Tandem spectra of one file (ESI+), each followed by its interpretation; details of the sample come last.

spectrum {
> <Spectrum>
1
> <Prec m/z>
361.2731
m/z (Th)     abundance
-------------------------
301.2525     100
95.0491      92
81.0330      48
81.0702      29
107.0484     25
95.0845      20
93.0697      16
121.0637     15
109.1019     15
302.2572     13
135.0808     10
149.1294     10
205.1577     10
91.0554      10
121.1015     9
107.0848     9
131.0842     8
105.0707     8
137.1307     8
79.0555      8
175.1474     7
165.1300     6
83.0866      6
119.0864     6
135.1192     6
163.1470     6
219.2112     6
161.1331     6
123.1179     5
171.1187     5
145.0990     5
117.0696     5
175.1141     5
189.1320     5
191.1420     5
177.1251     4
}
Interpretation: Best ion formula, uncertain: C23H37O3+. (p = 0.78). RT 5.5 min.
Peaks:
- 81.0330 C5H5O+
- 81.0702 C6H9+
- 93.0697 C7H9+
- 95.0491 C6H7O+
- 95.0845 C7H11+
- 107.0484 C7H7O+
- 107.0848 C8H11+
- 109.1019 C8H13+
- 117.0696 C9H9+
- 121.0637 C8H9O+
- 121.1015 C9H13+
- 135.0808 C9H11O+
- 161.1331 C12H17+
- 163.1470 C12H19+ (C11H18O3 lost)
- 175.1474 C13H19+ (C10H18O3 lost)
- 191.1420 C13H19O+ (C10H18O2 lost)
- 205.1577 C14H21O+ (C9H16O2 lost)
- 219.2112 C16H27+ (C7H10O3 lost)
- 301.2525 C21H33O+ (C2H4O2 lost)

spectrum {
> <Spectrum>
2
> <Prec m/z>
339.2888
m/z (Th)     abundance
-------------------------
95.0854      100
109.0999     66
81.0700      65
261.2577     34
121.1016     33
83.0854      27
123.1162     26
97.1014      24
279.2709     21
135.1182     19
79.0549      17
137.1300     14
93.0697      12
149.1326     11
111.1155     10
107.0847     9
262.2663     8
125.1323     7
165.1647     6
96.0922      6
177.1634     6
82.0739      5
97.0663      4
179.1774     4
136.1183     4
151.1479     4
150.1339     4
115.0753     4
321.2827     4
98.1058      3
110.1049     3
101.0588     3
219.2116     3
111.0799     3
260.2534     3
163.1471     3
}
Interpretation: C21H39O3+; most likely C21H40O4 as [M+H-H2O]+. No structure assigned. (p = 0.83). RT 5.6 min.
Peaks:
- 79.0549 C6H7+
- 81.0700 C6H9+
- 83.0854 C6H11+
- 93.0697 C7H9+
- 95.0854 C7H11+
- 97.1014 C7H13+
- 107.0847 C8H11+
- 121.1016 C9H13+
- 123.1162 C9H15+
- 125.1323 C9H17+
- 149.1326 C11H17+ (C10H22O3 lost)
- 151.1479 C11H19+ (C10H20O3 lost)
- 177.1634 C13H21+ (C8H18O3 lost)
- 261.2577 C19H33+ (C2H6O3 lost)

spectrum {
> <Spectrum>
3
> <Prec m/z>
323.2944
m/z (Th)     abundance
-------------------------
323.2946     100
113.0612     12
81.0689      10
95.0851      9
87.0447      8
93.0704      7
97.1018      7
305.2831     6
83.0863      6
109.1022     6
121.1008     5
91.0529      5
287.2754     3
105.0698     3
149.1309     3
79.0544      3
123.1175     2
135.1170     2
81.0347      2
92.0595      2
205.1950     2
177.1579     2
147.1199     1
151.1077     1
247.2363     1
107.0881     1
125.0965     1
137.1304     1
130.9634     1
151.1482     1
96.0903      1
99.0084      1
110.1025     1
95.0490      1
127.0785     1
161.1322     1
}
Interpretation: Ion formula C21H39O2+; adduct and structure open. A better scan would help confirm this. (p = 0.95). RT 5.7 min.
Peaks:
- 79.0544 C6H7+
- 81.0689 C6H9+
- 87.0447 C4H7O2+
- 93.0704 C7H9+
- 95.0490 C6H7O+
- 95.0851 C7H11+
- 97.1018 C7H13+
- 105.0698 C8H9+
- 121.1008 C9H13+
- 125.0965 C8H13O+ (C13H26O lost)
- 135.1170 C10H15+ (C11H24O2 lost)
- 151.1482 C11H19+ (C10H20O2 lost)
- 161.1322 C12H17+ (C9H22O2 lost)
- 205.1950 C15H25+ (C6H14O2 lost)
- 305.2831 C21H37O+ (H2O lost)
- 323.2946 C21H39O2+ precursor

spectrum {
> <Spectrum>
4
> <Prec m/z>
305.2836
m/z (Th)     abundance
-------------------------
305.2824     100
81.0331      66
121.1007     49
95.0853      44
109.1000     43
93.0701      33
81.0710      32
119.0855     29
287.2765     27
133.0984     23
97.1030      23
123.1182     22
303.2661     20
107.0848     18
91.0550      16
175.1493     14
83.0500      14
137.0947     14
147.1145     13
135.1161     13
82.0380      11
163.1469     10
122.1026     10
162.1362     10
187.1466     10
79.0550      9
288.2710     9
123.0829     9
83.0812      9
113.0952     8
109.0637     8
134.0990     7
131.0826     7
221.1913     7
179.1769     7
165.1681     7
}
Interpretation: Ion formula C21H37O+; adduct and structure open. A better scan would help confirm this. RT 5.7 min.

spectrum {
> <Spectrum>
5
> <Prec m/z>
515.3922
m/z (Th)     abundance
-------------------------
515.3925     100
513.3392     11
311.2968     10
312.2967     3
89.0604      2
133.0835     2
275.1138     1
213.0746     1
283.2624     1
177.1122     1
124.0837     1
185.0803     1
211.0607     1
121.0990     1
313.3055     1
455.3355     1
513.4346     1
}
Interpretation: Best ion formula, uncertain: C27H56NaO7+. Another ion of the same compound would help confirm this. RT 5.8 min.

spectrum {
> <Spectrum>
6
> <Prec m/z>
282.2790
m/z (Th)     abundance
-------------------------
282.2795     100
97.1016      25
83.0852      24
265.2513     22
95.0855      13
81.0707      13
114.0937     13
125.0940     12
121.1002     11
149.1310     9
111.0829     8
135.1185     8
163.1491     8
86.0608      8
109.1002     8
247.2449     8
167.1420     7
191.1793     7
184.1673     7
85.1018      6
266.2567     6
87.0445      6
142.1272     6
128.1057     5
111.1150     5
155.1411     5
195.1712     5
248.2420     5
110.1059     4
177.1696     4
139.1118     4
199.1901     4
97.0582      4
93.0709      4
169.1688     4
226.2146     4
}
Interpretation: Ion formula C18H36NO+; adduct and structure open. A better scan would help confirm this. RT 5.9 min.

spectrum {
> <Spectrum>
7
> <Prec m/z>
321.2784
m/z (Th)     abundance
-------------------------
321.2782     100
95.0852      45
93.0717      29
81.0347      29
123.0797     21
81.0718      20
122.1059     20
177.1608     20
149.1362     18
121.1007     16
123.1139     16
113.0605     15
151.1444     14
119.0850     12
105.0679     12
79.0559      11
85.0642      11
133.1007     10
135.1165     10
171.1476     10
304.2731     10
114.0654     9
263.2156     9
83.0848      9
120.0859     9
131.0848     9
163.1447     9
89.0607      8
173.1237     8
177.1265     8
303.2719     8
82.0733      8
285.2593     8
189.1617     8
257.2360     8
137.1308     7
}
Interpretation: Ion formula C21H37O2+; adduct and structure open. RT 5.9 min.

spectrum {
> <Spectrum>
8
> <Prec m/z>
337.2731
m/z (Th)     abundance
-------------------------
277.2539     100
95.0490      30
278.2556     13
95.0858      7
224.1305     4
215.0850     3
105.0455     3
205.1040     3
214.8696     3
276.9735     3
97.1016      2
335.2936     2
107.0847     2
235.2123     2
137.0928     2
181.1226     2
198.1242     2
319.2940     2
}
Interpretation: Ion formula C21H37O3+; adduct and structure open. A better scan would help confirm this. RT 5.9 min.

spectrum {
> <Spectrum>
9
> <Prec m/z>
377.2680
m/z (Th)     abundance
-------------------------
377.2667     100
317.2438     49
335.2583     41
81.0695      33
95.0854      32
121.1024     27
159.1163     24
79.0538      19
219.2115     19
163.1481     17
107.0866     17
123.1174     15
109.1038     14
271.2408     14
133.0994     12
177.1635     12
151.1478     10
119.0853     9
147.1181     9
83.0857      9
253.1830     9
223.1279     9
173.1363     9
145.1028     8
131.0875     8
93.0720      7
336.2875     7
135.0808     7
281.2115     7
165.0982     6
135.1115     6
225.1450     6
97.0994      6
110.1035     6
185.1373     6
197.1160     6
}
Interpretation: Best ion formula, uncertain: C23H37O4+. RT 5.9 min.

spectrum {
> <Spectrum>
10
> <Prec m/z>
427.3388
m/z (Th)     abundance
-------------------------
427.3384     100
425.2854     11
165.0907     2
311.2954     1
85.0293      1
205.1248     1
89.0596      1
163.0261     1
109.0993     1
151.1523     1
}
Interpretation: Ion formula C23H48NaO5+; adduct and structure open. Another ion of the same compound would help confirm this. RT 6.0 min.

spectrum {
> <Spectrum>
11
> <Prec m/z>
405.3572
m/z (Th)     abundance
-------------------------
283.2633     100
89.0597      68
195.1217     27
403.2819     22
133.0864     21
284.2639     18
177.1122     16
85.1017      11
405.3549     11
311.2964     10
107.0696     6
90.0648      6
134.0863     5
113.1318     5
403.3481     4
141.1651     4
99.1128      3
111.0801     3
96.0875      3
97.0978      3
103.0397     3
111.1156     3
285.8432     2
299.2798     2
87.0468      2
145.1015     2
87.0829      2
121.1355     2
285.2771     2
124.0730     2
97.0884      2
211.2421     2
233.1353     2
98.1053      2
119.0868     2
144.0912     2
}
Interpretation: Ion formula C23H49O5+; adduct and structure open. A better scan would help confirm this. RT 6.0 min.

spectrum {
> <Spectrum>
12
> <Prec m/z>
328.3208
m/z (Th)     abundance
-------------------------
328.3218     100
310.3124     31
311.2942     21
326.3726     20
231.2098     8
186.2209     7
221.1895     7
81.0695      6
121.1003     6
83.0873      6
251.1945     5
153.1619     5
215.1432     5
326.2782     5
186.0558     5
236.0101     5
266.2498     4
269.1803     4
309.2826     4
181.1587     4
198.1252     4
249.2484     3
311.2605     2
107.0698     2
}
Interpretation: Ion formula C20H42NO2+; adduct and structure open. RT 6.0 min.

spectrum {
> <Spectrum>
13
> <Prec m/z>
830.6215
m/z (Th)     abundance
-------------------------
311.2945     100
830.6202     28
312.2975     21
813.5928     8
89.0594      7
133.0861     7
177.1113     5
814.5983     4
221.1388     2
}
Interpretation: [M+NH4]+ of C42H84O14; probably CCCCCCCCCCCCCCCCCC(=O)OCCOCCOCCOCCOCCOCCOCCOCCOCCOCCOCCOCCO or a near isomer. (p = 0.72). RT 6.0 min.
Peaks:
- 89.0594 C4H9O2+
- 133.0861 C6H13O3+
- 177.1113 C8H17O4+
- 311.2945 C20H39O2+
- 813.5928 C42H85O14+ (NH3 lost)
- 830.6202 C42H88NO14+ precursor
Structure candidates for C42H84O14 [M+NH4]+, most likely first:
- CCCCCCCCCCCCCCCCCC(=O)OCCOCCOCCOCCOCCOCCOCCOCCOCCOCCOCCOCCO, p=72%
- something else, p=28%

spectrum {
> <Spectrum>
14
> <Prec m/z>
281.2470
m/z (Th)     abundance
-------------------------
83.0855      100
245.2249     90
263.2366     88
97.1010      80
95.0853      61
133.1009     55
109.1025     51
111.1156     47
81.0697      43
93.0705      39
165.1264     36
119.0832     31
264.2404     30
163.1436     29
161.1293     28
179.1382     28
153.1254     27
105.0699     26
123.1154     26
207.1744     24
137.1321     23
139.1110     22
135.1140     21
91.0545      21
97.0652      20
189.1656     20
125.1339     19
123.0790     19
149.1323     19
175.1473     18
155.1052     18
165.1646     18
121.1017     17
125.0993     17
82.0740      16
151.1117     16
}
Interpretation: C18H33O2+; most likely C18H32O2 as [M+H]+. No structure assigned. (p = 0.81). RT 6.0 min.
Peaks:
- 81.0697 C6H9+
- 83.0855 C6H11+ (C12H22O2 lost)
- 91.0545 C7H7+ (C11H26O2 lost)
- 93.0705 C7H9+ (C11H24O2 lost)
- 95.0853 C7H11+ (C11H22O2 lost)
- 97.0652 C6H9O+ (C12H24O lost)
- 97.1010 C7H13+ (C11H20O2 lost)
- 105.0699 C8H9+ (C10H24O2 lost)
- 111.1156 C8H15+ (C10H18O2 lost)
- 121.1017 C9H13+ (C9H20O2 lost)
- 133.1009 C10H13+ (C8H20O2 lost)
- 137.1321 C10H17+ (C8H16O2 lost)
- 139.1110 C9H15O+ (C9H18O lost)
- 149.1323 C11H17+ (C7H16O2 lost)
- 151.1117 C10H15O+ (C8H18O lost)
- 165.1264 C11H17O+ (C7H16O lost)
- 207.1744 C14H23O+ (C4H10O lost)
- 245.2249 C18H29+ (2 H2O lost)
- 263.2366 C18H31O+ (H2O lost)

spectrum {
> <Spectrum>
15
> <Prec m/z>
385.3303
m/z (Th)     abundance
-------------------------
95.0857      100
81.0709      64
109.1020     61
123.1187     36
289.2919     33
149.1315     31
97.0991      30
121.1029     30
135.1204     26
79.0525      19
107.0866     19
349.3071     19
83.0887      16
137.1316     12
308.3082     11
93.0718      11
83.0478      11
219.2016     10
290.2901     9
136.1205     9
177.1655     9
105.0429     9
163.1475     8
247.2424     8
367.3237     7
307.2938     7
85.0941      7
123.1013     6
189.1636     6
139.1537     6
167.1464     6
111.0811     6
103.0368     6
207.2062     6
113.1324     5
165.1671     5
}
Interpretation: Best ion formula, uncertain: C23H45O4+. This spectrum alone may not be enough to confirm it. RT 6.2 min.

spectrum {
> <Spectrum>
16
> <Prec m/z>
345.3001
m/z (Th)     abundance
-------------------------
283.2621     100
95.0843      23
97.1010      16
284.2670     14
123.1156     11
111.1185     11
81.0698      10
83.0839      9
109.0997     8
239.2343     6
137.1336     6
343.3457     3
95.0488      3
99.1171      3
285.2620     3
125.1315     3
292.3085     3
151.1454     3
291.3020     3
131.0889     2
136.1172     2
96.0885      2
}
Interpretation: C20H41O4+; most likely C20H40O4 as [M+H]+. No structure assigned. A better scan would help confirm this. (p = 0.80). RT 6.2 min.
Peaks:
- 81.0698 C6H9+
- 95.0843 C7H11+
- 97.1010 C7H13+
- 123.1156 C9H15+
- 283.2621 C18H35O2+ (C2H6O2 lost)
Structure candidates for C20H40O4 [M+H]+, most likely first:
- 2-(2-hydroxyethoxy)ethyl hexadecanoate, CCCCCCCCCCCCCCCC(=O)OCCOCCO, p=31%
- 14-(1-hydroxyethoxy)-3,3,14-trimethylpentadecanoic acid, CC(O)OC(C)(C)CCCCCCCCCCC(C)(C)CC(=O)O, p=3%
- something else, p=66%

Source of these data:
Species: Homo sapiens
Acquired on: maXis
Study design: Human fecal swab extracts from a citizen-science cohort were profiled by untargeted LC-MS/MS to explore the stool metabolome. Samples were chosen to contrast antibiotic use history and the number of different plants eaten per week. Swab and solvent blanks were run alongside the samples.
Material: feces (swab extract)
Extract: 90% ethanol
Project: AMG 500 09202016
Tags: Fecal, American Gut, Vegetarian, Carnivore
